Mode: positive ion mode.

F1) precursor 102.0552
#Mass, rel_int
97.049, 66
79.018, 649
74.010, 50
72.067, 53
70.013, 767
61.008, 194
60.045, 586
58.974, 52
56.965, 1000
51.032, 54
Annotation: Tentative composition C4H8NO2+. Much of the strong signal is not assigned to this ion. RT 616 s.

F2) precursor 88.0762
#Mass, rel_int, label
88.076, 259, C4H10NO+ (precursor)
71.050, 46, C4H7O+ (loss of NH3)
71.013, 31, 
70.066, 291, C4H8N+ (loss of H2O)
60.045, 1000, C2H6NO+ (loss of C2H4)
56.050, 17, 
53.039, 12, 
Annotation: Ion C4H10NO+, likely [M+H]+ of C4H9NO; structure open. RT 616 s.
Structure candidates for C4H9NO [M+H]+, most likely first: N-ethylacetamide, CCNC(C)=O 0.43; 3-methylazetidin-2-ol, CC1CNC1O 0.06; 1-methylazetidin-2-ol, CN1CCC1O 0.06; 2-methylazetidin-2-ol, CC1(O)CCN1 0.04; not listed 0.41

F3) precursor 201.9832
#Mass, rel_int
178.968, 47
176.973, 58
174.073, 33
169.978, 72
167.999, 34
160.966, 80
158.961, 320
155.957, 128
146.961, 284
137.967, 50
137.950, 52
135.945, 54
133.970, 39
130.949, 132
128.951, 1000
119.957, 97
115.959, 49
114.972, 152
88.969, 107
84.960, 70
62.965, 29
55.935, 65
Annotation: Reads as inorganic or metal-containing ion. RT 617 s.

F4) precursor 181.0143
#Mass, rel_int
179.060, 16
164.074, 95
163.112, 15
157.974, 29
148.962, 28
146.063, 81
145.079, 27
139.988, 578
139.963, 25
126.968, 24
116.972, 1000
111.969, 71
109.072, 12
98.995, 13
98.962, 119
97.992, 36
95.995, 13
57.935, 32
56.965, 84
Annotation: Reads as inorganic or metal-containing ion. RT 618 s.

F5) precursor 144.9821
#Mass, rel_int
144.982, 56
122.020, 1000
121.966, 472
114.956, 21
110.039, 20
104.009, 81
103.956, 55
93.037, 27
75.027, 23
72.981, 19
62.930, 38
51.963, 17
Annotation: Reads as inorganic or metal-containing ion. This scan alone may not settle the call. RT 618 s.

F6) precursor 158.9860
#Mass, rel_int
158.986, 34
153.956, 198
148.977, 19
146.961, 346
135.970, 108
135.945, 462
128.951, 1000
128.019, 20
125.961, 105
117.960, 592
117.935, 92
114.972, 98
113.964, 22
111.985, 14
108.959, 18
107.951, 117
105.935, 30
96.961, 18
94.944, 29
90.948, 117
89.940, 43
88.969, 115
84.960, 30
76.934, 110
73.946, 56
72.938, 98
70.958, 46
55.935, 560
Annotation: Reads as inorganic or metal-containing ion. RT 618 s.

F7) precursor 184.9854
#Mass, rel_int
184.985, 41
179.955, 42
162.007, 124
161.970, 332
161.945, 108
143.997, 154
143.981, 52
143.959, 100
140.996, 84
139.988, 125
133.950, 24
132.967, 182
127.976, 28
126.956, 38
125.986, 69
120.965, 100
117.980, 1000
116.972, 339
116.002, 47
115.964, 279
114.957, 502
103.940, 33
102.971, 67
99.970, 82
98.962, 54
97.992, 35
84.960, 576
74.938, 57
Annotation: Reads as inorganic or metal-containing ion. RT 619 s.

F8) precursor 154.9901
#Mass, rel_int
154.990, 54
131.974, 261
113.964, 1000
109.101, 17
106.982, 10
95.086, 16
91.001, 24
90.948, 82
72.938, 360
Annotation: Reads as inorganic or metal-containing ion. RT 619 s.

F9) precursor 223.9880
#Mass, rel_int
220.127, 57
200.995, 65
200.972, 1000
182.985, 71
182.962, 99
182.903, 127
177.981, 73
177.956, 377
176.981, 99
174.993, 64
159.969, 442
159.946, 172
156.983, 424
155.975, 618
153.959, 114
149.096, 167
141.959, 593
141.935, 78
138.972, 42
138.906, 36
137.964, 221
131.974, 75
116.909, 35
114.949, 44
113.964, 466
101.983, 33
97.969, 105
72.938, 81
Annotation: Reads as inorganic or metal-containing ion. RT 620 s.

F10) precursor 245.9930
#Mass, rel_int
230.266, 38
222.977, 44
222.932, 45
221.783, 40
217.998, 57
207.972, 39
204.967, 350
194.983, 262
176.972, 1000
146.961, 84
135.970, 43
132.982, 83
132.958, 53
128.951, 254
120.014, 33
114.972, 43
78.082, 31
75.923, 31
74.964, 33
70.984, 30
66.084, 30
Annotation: Reads as inorganic or metal-containing ion. RT 620 s.

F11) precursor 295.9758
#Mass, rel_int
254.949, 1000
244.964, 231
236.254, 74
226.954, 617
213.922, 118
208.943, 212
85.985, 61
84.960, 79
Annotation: Reads as inorganic or metal-containing ion. RT 621 s.

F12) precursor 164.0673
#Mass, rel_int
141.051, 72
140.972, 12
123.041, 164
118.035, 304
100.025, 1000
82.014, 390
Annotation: Probably not a sample metabolite as such: magnesium adduct ion, MgC6H10N3O+. RT 622 s.

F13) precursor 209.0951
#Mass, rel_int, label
209.095, 746, C7H17N2O3S+ (precursor)
203.938, 70, 
192.069, 1000, C7H14NO3S+ (loss of NH3)
191.143, 30, 
191.085, 216, C7H15N2O2S+ (loss of H2O)
185.928, 45, 
181.100, 69, C6H17N2O2S+ (loss of CO)
173.074, 512, C7H13N2OS+ (loss of 2 H2O)
167.917, 26, 
164.074, 52, C6H14NO2S+ (loss of CH3NO)
150.022, 32, 
146.063, 40, 
145.079, 36, 
145.010, 23, 
145.000, 35, 
143.997, 55, 
138.058, 181, C4H12NO2S+ (loss of C3H5NO)
126.990, 44, 
125.986, 75, 
123.974, 19, 
120.048, 255, C4H10NOS+ (loss of C3H7NO2)
117.960, 130, 
102.971, 26, 
96.995, 61, CH5O3S+ (loss of C6H12N2)
85.964, 34, 
84.960, 246, 
78.985, 38, 
72.045, 373, C3H6NO+ (loss of C4H11NO2S)
Annotation: Tentative composition C7H17N2O3S+. This spectrum alone may not be enough to confirm it. RT 622 s.

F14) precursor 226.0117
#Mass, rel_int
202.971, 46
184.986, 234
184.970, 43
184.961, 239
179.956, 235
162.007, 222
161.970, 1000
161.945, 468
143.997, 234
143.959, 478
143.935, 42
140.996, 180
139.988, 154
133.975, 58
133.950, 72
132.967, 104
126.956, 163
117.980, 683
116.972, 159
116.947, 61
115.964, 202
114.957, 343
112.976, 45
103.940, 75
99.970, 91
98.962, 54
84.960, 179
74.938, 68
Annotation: Reads as inorganic or metal-containing ion. RT 622 s.

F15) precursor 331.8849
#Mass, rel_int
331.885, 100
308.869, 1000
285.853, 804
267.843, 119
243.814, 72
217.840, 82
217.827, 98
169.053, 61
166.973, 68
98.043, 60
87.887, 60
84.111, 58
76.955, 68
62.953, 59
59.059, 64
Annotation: Reads as inorganic or metal-containing ion. RT 623 s.

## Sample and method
Instrument: Q Exactive
Method: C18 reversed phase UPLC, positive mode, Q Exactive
Run type: blank
Title: Massive Cotton pos gutcontent faeces
